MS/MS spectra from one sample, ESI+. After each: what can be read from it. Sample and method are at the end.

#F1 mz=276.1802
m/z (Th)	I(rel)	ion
101.0598	10000	C5H9O2+
141.0910	865	C8H13O2+
164.0712	567
173.1174	2352	C9H17O3+
220.1342	629
258.1489	1105
Which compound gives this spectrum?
Best ion formula, uncertain: C13H26NO5+. Confidence 0.54. Retention time: 261 s.

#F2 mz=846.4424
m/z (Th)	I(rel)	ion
107.0855	547	C8H11+
119.0855	10000	C9H11+
129.0546	268
135.0804	2896	C9H11O+
147.0652	235
281.1381	493	C15H21O5+
415.2117	1572	C24H31O6+
Which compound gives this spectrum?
Tentatively Dimethyldibenzylidene sorbitol, Cc1ccc(C2OC3COC(c4ccc(C)c(C)c4)OC3C(C(O)CO)O2)cc1C or a related isomer (C24H30O6, [2M+NH4]+). This ion alone may not settle the call. Confidence 0.53. Retention time: 268 s.

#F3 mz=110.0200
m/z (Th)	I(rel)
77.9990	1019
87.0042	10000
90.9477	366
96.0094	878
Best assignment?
Reads as magnesium adduct ion (MgC2H4N3O+). A better scan would help confirm this. Confidence 0.90. Retention time: 272 s.

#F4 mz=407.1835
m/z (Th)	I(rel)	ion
133.0650	9717	C9H9O+
235.1330	1053	C14H19O3+
339.1910	1226
343.1551	340
407.1835	10000	precursor
What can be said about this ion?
C23H28NaO5+; most likely C23H28O5 as [M+Na]+. No structure assigned. This ion alone may not settle the call. Confidence 0.74. Retention time: 315 s.

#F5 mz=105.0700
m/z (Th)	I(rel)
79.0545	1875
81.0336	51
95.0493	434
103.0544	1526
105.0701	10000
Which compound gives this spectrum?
Ion formula C8H9+; adduct and structure open. Retention time: 308 s.

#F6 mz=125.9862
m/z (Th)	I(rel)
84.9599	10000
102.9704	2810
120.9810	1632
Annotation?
Reads as calcium adduct ion (CaC3H4NO2+). Confidence 0.65. Retention time: 262 s.

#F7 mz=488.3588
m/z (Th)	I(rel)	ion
89.0599	7344
119.0858	10000	C9H11+
121.0650	4468	C8H9O+
133.0861	5444
165.0915	4219	C10H13O2+
277.2166	3787
359.2071	6846	C18H31O7+ (*c1ccc(OCCOCCOCCOCCOCCOCCO)cc1)
401.1676	6387
419.1783	8027
471.3325	4199	C26H47O7+
Best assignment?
[M+NH4]+ of C26H46O7, probably CC(C)(C)CC(C)(C)c1ccc(OCCOCCOCCOCCOCCOCCO)cc1. Confidence 0.74. Retention time: 316 s.
Ranked candidates for C26H46O7 [M+NH4]+: CC(C)(C)CC(C)(C)c1ccc(OCCOCCOCCOCCOCCOCCO)cc1, p=0.74; other, p=0.26

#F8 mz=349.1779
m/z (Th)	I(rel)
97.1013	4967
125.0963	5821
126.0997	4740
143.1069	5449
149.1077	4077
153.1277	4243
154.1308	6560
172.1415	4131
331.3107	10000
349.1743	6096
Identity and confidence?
Ion formula C21H26NaO3+; adduct and structure open. This ion alone may not settle the call. Retention time: 320 s.

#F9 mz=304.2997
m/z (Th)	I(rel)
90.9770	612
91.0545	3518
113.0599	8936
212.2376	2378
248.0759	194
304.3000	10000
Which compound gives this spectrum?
Ion formula C21H38N+; adduct and structure open. Retention time: 302 s.

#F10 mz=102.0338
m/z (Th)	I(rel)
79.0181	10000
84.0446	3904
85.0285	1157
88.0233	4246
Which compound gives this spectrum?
No formula scored well. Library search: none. Retention time: 283 s.

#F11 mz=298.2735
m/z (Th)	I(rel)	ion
81.0701	1181	C6H9+
95.0857	1475	C7H11+
133.0649	1819
134.0682	2568
153.0912	3623	C9H13O2+
197.1176	1228
245.1893	1779
250.2532	1316	C17H32N+
263.2008	5615
280.2635	10000	C18H34NO+
Annotation?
C18H36NO2+; most likely C18H35NO2 as [M+H]+. No structure assigned. Confidence 0.83. Retention time: 264 s.

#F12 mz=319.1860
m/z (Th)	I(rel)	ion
83.0494	3186	C5H7O+
84.0446	7178	C4H6NO+
86.0602	2639	C4H8NO+
107.0856	2578	C8H11+
122.1092	3679
123.1170	10000	C9H15+
125.0962	5771	C8H13O+
140.1198	1686
170.1180	2603	C9H16NO2+
178.0502	3567
Which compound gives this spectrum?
C14H27N2O6+; most likely C14H23NO6 as [M+NH4]+. No structure assigned. This ion alone may not settle the call. Confidence 0.82. Retention time: 273 s.

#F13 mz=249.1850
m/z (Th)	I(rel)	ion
137.0597	1052	C8H9O2+
193.1223	7134	C12H17O2+ (*c1cc(C(C)=O)cc(C(C)(C)C)c1O)
249.1848	10000	precursor
Annotation?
[M+H]+ of C16H24O2, probably 3',5'-Bis(tert-butyl)-4'-hydroxyacetophenone, CC(=O)c1cc(C(C)(C)C)c(O)c(C(C)(C)C)c1. Confidence 0.86. Retention time: 307 s.
Ranked candidates for C16H24O2 [M+H]+: 3',5'-Bis(tert-butyl)-4'-hydroxyacetophenone, CC(=O)c1cc(C(C)(C)C)c(O)c(C(C)(C)C)c1, p=0.86; 1-(3,5-dibutyl-4-hydroxyphenyl)ethanone, CCCCc1cc(C(C)=O)cc(CCCC)c1O, p=0.04; other, p=0.10

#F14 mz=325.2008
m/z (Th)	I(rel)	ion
111.0440	497	C6H7O2+
153.0546	779	C8H9O3+
181.0495	514	C9H9O4+
191.1066	537	C12H15O2+
209.1173	10000	C12H17O3+
237.1121	9595	C13H17O4+
251.1276	291
269.1381	2125	C14H21O5+
293.1743	902	C17H25O4+
325.2008	531	precursor
What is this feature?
C18H29O5+; most likely C18H28O5 as [M+H]+. No structure assigned. Confidence 0.84. Retention time: 292 s.

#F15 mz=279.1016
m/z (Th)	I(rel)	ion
80.9481	2988
81.0702	10000	C6H9+
95.0857	9868
109.1014	4622
123.1169	3037
149.0234	1912	C8H5O3+
167.0859	3748	C13H11+
195.0809	3137	C14H11O+
223.0759	7324	C15H11O2+
251.0704	4324	C16H11O3+
Best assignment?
Best ion formula, uncertain: C18H15O3+. Confidence 0.76. Retention time: 306 s.

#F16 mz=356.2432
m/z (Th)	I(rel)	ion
81.0698	526	C6H9+
195.1383	479	C12H19O2+
206.0632	1499
209.1172	5884	C12H17O3+
237.1123	10000
269.1380	4199	C14H21O5+
293.1750	2186	C17H25O4+
298.2169	2148
314.1202	491
325.2011	3267	C18H29O5+
What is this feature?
C19H34NO5+; most likely C19H30O5 as [M+NH4]+. No structure assigned. A better scan would help confirm this. Confidence 0.71. Retention time: 294 s.

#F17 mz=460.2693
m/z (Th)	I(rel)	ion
107.0856	629	C8H11+
119.0856	10000	C9H11+
129.0547	238
133.0649	2026	C9H9O+
135.0805	2537	C9H11O+
147.0653	207
281.1383	526	C14H18N4NaO+
391.1465	239
415.2120	287
Annotation?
[M+Na]+ of C25H35N5O2; best candidate, uncertain: N=C(N)c1ccc(OCCCC2CCN(CCCOc3ccc(C(=N)N)cc3)CC2)cc1. A better scan would help confirm this. Confidence 0.59. Retention time: 277 s.
Ranked candidates for C25H35N5O2 [M+Na]+: N=C(N)c1ccc(OCCCC2CCN(CCCOc3ccc(C(=N)N)cc3)CC2)cc1, p=0.59; other, p=0.41

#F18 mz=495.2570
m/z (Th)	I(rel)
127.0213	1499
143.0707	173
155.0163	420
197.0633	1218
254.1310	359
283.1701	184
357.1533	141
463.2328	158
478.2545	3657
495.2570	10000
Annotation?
Tentative formulas, best first: C30H39O4S+ (score 0.23, explains 79%). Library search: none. Retention time: 302 s.

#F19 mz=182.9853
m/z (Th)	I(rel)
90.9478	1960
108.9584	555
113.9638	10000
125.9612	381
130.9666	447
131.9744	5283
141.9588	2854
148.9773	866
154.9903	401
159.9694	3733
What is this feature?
Reads as iron adduct ion (FeC5H7N2O2+). Confidence 0.91. Retention time: 285 s.

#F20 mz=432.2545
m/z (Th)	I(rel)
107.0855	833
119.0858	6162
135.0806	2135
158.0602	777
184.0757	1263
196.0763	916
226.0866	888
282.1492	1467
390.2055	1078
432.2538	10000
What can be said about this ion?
Low-mass fragments fit 135.0806 C9H11O+, 119.0858 C9H11+, 107.0855 C8H11+. Tentative formulas, best first: C28H34NO3+ (score 0.36, explains 88%). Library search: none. Retention time: 322 s.

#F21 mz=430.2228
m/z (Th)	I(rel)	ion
107.0857	714	C8H11+
113.0600	287
119.0857	10000	C9H11+
127.0393	300
133.0648	732	C9H9O+
133.1012	563	C10H13+
134.1048	366
135.0805	1675	C9H11O+
261.1123	237
279.1229	727	C15H19O5+
What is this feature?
C24H32NO6+; most likely C24H28O6 as [M+NH4]+. No structure assigned. Confidence 0.83. Retention time: 288 s.

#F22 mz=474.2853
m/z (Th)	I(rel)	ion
107.0857	938	C8H11+
119.0857	5420	C9H11+
120.0887	1015
133.0652	723	C9H9O+
133.1012	1946	C10H13+
135.0806	3901	C9H11O+
159.1173	1090	C12H15+
161.1328	10000	C12H17+
177.1276	902	C12H17O+
405.1621	913
Identity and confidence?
C27H40NO6+; most likely C27H36O6 as [M+NH4]+. No structure assigned. Confidence 0.82. Retention time: 306 s.

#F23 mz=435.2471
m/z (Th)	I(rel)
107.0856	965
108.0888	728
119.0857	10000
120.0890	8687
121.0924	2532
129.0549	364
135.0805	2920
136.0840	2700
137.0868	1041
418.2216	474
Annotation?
Low-mass fragments fit 135.0805 C9H11O+, 119.0857 C9H11+, 107.0856 C8H11+. Tentative formulas, best first: C21H36N2NaO6+ (score 0.09, explains 75%). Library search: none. Retention time: 270 s.

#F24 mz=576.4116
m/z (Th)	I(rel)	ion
89.0599	10000	C4H9O2+
121.0649	3008	C8H9O+
133.0862	7812	C6H13O3+
147.0806	1781	C10H11O+
165.0912	2881	C10H13O2+
177.1123	1791	C8H17O4+
233.1904	3264	C16H25O+
277.2164	4824	C18H29O2+
447.2582	1578	C22H39O9+
559.3863	3093	C30H55O9+
Annotation?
[M+NH4]+ of C30H54O9; best candidate, uncertain: Anapoe-X-114, CC(C)(C)CC(C)(C)c1ccc(OCCOCCOCCOCCOCCOCCOCCOCCO)cc1. Confidence 0.53. Retention time: 314 s.
Ranked candidates for C30H54O9 [M+NH4]+: Anapoe-X-114, CC(C)(C)CC(C)(C)c1ccc(OCCOCCOCCOCCOCCOCCOCCOCCO)cc1, p=0.53; CCCCCCCCc1ccc(OCCOCCOCCOCCOCCOCCOCCOCCO)cc1, p=0.11; other, p=0.36

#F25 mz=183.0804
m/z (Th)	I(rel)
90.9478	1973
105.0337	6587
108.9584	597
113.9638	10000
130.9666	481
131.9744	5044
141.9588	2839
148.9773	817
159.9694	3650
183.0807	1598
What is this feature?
Best ion formula, uncertain: C13H11O+. Some main peaks are unassigned, so the spectrum may be mixed. Retention time: 262 s.

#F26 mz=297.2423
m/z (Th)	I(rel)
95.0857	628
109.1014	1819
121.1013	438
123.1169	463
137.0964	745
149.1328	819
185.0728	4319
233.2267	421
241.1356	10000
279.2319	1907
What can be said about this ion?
C18H33O3+; most likely C18H32O3 as [M+H]+. No structure assigned. Some main peaks are unassigned, so the spectrum may be mixed. Retention time: 303 s.

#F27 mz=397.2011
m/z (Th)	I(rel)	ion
79.0545	654	C6H7+
81.0337	1132	C5H5O+
95.0492	280
97.0649	555	C6H9O+
107.0857	474	C8H11+
113.0599	409	C6H9O2+
119.0857	10000	C9H11+
133.0649	8750	C9H9O+
151.0758	667	C9H11O2+
379.3140	597
Which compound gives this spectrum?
Ion formula C24H29O5+; adduct and structure open. A better scan would help confirm this. Confidence 0.92. Retention time: 287 s.

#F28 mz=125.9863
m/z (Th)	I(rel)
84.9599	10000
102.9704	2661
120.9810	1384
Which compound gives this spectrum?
Reads as calcium adduct ion (CaC3H4NO2+). Confidence 0.65. Retention time: 304 s.

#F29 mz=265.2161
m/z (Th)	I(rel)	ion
83.0494	2408	C5H7O+
107.0856	3469	C8H11+
133.0649	4082	C9H9O+
147.1169	2324	C11H15+
159.1171	10000
173.1327	4224
189.1638	4692	C14H21+
229.1953	8784	C17H25+
247.2059	3130	C17H27O+
265.2162	4893	precursor
Which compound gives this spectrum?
Ion formula C17H29O2+; adduct and structure open. Confidence 0.99. Retention time: 299 s.

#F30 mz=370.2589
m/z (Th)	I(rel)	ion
153.0551	272
181.0492	321
191.1074	274
209.1175	6123	C12H17O3+
220.0795	321
237.1124	10000
251.1282	303
269.1384	4331	C14H21O5+
293.1747	2886	C17H25O4+
325.2011	5425	C18H29O5+
What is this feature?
Best ion formula, uncertain: C20H36NO5+. Confidence 0.60. Retention time: 293 s.

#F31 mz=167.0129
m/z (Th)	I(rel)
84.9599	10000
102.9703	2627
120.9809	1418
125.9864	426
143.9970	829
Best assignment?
Likely inorganic or metal-containing ion. Confidence 0.80. Retention time: 275 s.

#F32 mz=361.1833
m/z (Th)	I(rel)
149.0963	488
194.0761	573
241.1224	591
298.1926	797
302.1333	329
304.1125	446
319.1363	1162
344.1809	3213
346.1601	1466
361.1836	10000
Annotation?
Losses from the precursor: C3H6 to 319.1363. Tentative formulas, best first: C21H29O3S+ (score 0.88, explains 100%). If C21H29O3S+: assigned ions: 319.1363 C18H23O3S+, 241.1224 C16H17O2+, 149.0963 C10H13O+. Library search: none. Retention time: 285 s.

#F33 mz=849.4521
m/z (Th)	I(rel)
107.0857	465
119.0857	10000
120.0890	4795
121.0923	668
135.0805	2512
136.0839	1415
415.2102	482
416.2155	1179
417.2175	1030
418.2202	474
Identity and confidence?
Low-mass fragments fit 135.0805 C9H11O+, 119.0857 C9H11+. No formula scored well. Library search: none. Retention time: 269 s.

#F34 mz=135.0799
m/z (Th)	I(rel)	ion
79.0544	319
91.0543	1044	C7H7+
105.0700	1174	C8H9+
107.0856	10000	C8H11+
109.0648	475	C7H9O+
135.0805	1180	precursor
Best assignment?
C9H11O+; most likely C9H10O as [M+H]+. No structure assigned. Confidence 0.88. Retention time: 266 s.
Ranked candidates for C9H10O [M+H]+: 3,4-Dimethylbenzaldehyde, Cc1ccc(C=O)cc1C, p=0.15; 2,4-Dimethylbenzaldehyde, Cc1ccc(C=O)c(C)c1, p=0.07; 3,5-Dimethylbenzaldehyde, Cc1cc(C)cc(C=O)c1, p=0.04; other, p=0.74

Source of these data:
Species: Homo sapiens
MS platform: Q Exactive
Sample: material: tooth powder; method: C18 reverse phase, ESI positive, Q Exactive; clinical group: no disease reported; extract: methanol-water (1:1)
Dataset: phase2 1000 teeth
